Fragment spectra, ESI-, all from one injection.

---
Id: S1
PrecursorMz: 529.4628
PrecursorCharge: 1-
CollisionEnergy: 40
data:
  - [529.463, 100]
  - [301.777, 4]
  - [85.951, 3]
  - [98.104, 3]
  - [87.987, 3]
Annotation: Tentative composition C35H61O3-. This scan alone may not settle the call. Elutes at 8.7 min.

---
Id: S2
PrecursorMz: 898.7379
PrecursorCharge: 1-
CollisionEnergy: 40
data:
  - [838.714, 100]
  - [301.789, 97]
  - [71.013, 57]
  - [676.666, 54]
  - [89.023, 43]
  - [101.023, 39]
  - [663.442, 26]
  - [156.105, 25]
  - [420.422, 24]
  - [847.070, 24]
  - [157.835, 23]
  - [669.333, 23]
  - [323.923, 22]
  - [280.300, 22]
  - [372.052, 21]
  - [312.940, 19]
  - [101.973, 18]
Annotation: Composition C52H100NO10-; not identified further. This scan alone may not settle the call. Elutes at 8.7 min.

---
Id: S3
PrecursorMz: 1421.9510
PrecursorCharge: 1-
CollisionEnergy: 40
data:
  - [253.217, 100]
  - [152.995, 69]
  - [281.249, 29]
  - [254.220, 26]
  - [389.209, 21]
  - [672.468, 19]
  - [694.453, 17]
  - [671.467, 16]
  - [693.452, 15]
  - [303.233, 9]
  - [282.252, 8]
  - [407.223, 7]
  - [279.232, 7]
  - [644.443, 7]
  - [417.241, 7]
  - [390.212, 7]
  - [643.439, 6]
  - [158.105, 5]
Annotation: Tentative composition C79H139O17P2-. This scan alone may not settle the call. Elutes at 8.7 min.
Annotated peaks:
  152.995 C3H6O5P-
  253.217 C16H29O2-
  279.232 C18H31O2-
  281.249 C18H33O2-
  303.233 C20H31O2-
  389.209 C19H34O6P-
  407.223 C26H31O4-
  417.241 C21H38O6P-

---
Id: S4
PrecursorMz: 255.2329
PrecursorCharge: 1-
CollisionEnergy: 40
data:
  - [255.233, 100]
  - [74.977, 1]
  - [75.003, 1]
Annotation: Tentative composition C16H31O2-. This scan alone may not settle the call. Elutes at 8.7 min.

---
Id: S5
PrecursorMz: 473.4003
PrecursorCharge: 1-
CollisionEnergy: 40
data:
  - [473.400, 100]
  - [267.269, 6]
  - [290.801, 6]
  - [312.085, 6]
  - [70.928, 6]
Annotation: Tentative composition C31H53O3-. Elutes at 8.7 min.

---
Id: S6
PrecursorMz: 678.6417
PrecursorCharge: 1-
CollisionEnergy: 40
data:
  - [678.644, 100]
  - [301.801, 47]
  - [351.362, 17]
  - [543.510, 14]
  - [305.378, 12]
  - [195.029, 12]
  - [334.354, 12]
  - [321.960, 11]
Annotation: Tentative composition C43H84NO4-. This scan alone may not settle the call. Elutes at 8.7 min.

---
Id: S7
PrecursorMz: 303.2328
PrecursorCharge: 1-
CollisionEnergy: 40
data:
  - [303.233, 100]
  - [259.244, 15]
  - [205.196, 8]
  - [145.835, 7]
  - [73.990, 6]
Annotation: C20H31O2-; most likely C20H32O2 as [M-H]-. No structure assigned. This scan alone may not settle the call. Elutes at 8.7 min.
Annotated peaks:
  205.196 C15H25- loss of C5H6O2
  259.244 C19H31- loss of CO2
  303.233 precursor

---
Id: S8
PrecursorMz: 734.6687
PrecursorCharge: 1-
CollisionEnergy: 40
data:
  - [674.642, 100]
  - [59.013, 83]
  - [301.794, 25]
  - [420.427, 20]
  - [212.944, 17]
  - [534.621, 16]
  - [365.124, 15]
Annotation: Tentative composition C46H88NO5-. This scan alone may not settle the call. Elutes at 8.7 min.

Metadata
Organism: Homo sapiens; Rickettsia parkeri
Instrument: Thermo Q Exactive HF hybrid Orbitrap
Sample: material: A549 cells; treatment: Rickettsia parkeri infection; time: 4 days; strain: A549
Title: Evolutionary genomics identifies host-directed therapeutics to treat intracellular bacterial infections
